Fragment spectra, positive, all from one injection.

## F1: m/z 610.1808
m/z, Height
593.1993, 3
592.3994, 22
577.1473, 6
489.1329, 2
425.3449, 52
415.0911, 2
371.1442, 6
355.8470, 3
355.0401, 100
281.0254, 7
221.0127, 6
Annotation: Reads as siloxane background ion. This scan alone may not settle the call. Estimated probability 0.93. Observed at 6.7 min.

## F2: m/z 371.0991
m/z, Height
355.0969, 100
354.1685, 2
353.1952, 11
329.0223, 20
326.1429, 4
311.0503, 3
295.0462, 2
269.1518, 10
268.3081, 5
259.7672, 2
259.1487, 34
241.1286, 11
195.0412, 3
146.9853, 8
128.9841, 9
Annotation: Reads as siloxane background ion. This scan alone may not settle the call. Estimated probability 0.93. Observed at 6.9 min.

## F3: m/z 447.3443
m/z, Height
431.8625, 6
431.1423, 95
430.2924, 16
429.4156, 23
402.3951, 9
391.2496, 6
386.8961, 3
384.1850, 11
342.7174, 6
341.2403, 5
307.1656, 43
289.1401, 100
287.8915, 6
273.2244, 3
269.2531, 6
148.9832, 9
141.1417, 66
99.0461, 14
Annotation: Best ion formula, uncertain: C28H47O4+. This scan alone may not settle the call. Much of the strong signal is not assigned to this ion. Observed at 7.0 min.

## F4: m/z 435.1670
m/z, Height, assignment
417.2834, 24, 
416.4841, 4, 
399.3439, 5, 
391.3269, 40, 
390.3820, 8, 
379.1043, 65, C15H25O7P2+
377.9214, 8, 
375.1317, 7, 
324.9521, 8, 
324.0125, 3, 
322.8864, 34, 
320.9272, 11, 
281.2810, 8, 
263.3144, 4, 
228.9445, 100, 
211.0286, 4, 
183.0515, 10, 
165.0049, 5, 
Annotation: Likely formula C19H32O7P2 ([M+H]+, ion C19H33O7P2+). This scan alone may not settle the call. Estimated probability 0.76. Observed at 7.2 min.
Candidates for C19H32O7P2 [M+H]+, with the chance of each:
13% CC(C)(C)c1ccc(OP2OCC(CO)(COP(O)O)CO2)c(C(C)(C)C)c1 (in silico)
87% not listed

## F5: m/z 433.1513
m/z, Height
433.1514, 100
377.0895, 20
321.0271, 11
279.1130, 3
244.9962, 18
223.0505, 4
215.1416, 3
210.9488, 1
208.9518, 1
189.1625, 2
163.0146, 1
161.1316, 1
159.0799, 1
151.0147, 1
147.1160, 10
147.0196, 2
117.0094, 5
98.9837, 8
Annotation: Neutral losses: C4H8 to 377.0895. Small ions: 161.1316 C12H17+, 147.1160 C11H15+. Tentative formulas, best first: C24H27NaO4P+, score 0.10. Observed at 7.2 min.

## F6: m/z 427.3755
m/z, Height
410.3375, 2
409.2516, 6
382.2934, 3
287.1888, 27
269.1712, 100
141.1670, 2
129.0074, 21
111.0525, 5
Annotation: The ion is C26H51O4+. This scan alone may not settle the call. Much of the strong signal is not assigned to this ion. Observed at 7.3 min.

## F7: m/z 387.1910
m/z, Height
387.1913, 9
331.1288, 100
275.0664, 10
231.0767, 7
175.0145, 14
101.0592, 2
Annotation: Neutral losses: C4H8 to 331.1288. Tentative formulas, best first: C19H32O6P+, score 0.21. Observed at 7.5 min.

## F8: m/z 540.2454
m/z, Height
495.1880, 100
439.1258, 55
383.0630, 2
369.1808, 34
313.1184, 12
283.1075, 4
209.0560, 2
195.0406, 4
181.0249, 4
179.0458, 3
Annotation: Neutral losses: C2H7N to 495.1880. Tentative formulas, best first: C23H44NO9P2+, score 0.40. Observed at 7.6 min.

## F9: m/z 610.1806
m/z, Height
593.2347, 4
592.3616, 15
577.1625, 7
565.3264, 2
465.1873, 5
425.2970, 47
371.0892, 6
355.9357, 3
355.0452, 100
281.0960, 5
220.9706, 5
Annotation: Reads as siloxane background ion. This scan alone may not settle the call. Estimated probability 0.93. Observed at 7.8 min.

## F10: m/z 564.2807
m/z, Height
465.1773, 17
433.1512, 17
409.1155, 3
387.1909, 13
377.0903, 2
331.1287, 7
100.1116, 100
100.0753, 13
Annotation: Small ions: 100.1116 C6H14N+, 100.0753 C5H10NO+. Tentative formulas, best first: C26H48NO8P2+, score 0.41. Observed at 7.9 min.

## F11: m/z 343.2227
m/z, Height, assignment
343.2228, 100, C20H32NaO3+ precursor
326.9816, 5, 
325.2119, 41, C20H30NaO2+
296.7278, 2, 
248.8766, 2, 
240.2313, 8, 
197.1556, 2, 
186.0421, 2, 
180.8593, 2, 
161.1307, 2, C12H17+
128.1665, 2, 
124.9844, 2, 
105.0328, 9, C7H5O+
Annotation: Best ion formula, uncertain: C20H32NaO3+. Estimated probability 0.76. Observed at 8.0 min.

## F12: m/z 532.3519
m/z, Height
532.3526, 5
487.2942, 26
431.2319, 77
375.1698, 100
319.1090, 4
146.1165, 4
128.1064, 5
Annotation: Neutral losses: C2H7N to 487.2942. Tentative formulas, best first: C31H51NO4P+, score 0.74. Top candidate: [M+H]+ of C31H50NO4P. Assuming C31H51NO4P+: peaks explained: 487.2942 C29H44O4P+, 431.2319 C25H36O4P+, 375.1698 C21H28O4P+, 319.1090 C17H20O4P+, 128.1064 C7H14NO+. Observed at 8.0 min.

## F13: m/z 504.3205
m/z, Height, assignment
487.2937, 17, C29H44O4P+
431.2321, 67, C25H36O4P+
375.1697, 100, C21H28O4P+
319.1077, 5, C17H20O4P+
133.0848, 2, 
113.0597, 2, 
100.1117, 4, 
Annotation: Best ion formula, uncertain: C29H47NO4P+. Estimated probability 0.59. Observed at 8.2 min.
Candidates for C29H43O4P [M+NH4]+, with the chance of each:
29% CC(C)(C)c1cc2c(c(C(C)(C)C)c1)OP(=O)(O)Oc1c(cc(C(C)(C)C)cc1C(C)(C)C)C2
71% not listed

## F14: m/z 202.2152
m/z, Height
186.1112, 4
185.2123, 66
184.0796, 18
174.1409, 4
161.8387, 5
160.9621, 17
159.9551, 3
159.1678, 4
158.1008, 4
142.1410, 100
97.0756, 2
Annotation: Best ion formula, uncertain: C12H28NO+. Much of the strong signal is not assigned to this ion. Observed at 8.3 min.

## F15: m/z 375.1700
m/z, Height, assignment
375.1700, 52, C21H28O4P+ precursor
319.1076, 100, C17H20O4P+
263.0452, 50, C13H12O4P+
Annotation: Best ion formula, uncertain: C21H28O4P+. Estimated probability 0.58. Observed at 8.3 min.

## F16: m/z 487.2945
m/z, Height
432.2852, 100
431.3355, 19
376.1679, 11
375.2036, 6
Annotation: The ion is C29H44O4P+. This scan alone may not settle the call. Much of the strong signal is not assigned to this ion. Observed at 8.4 min.

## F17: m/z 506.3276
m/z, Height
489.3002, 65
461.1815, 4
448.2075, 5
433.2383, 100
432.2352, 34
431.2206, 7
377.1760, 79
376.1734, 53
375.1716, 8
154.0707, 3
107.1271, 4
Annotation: Unknown. Observed at 8.7 min.

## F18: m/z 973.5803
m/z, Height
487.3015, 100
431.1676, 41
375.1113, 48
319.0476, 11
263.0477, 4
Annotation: Best ion formula, uncertain: C58H87O8P2+. This ion alone may not settle the call. Observed at 8.7 min.

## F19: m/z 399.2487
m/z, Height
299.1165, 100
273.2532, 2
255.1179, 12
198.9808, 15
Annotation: The ion is C18H40O7P+. This scan alone may not settle the call. Much of the strong signal is not assigned to this ion. Observed at 8.9 min.

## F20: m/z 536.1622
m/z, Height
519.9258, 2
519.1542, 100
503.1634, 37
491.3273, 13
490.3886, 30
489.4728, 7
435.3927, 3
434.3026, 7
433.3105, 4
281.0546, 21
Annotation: Reads as siloxane background ion. This scan alone may not settle the call. Estimated probability 0.93. Observed at 9.4 min.

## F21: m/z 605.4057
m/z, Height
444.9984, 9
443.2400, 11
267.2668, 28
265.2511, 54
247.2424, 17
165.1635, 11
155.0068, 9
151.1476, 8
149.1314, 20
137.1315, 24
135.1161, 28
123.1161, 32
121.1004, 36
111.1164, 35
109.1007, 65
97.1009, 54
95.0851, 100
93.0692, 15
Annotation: Small ions: 165.1635 C12H21+, 151.1476 C11H19+, 149.1314 C11H17+, 137.1315 C10H17+, 135.1161 C10H15+, 123.1161 C9H15+, 121.1004 C9H13+, 111.1164 C8H15+, 109.1007 C8H13+, 97.1009 C7H13+, 95.0851 C7H11+, 93.0692 C7H9+. Observed at 9.7 min.

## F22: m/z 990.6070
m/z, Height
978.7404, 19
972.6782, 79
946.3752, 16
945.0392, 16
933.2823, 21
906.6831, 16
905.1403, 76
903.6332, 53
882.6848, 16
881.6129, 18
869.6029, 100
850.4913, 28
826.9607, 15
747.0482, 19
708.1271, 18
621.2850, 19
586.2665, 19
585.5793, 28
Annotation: Best ion formula, uncertain: C58H90NO8P2+. This ion alone may not settle the call. Observed at 10.4 min.

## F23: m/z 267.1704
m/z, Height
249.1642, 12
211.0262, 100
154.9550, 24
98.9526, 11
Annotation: The ion is C12H28O4P+. This scan alone may not settle the call. Much of the strong signal is not assigned to this ion. Observed at 10.6 min.

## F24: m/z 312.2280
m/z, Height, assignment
295.9349, 3, 
283.8492, 4, 
255.1505, 5, 
211.1072, 6, 
209.2018, 4, 
177.1553, 4, 
98.9837, 100, H4O4P+
Annotation: Best ion formula, uncertain: C14H35NO4P+. Class: Organic phosphoric acids and derivatives. This scan alone may not settle the call. Estimated probability 0.71. Observed at 10.8 min.

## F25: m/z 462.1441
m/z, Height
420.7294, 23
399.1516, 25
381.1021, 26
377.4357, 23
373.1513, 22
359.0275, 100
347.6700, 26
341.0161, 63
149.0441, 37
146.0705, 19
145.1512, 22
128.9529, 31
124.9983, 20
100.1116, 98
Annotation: Small ions: 146.0705 C8H8N3+, 100.1116 C6H14N+. Observed at 11.0 min.

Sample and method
Species: Mus musculus
Instrument: LTQ Orbitrap Velos Pro
Preparation in this study: Lung homogenized in ammonium bicarbonate; MPLEx chloroform/methanol extraction, lipid (organic) phase analysed by LC-MS/MS on LTQ Orbitrap Velos Pro, positive mode.
Method: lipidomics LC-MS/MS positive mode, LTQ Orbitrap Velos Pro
Time: 1 days
Material: lung
Study: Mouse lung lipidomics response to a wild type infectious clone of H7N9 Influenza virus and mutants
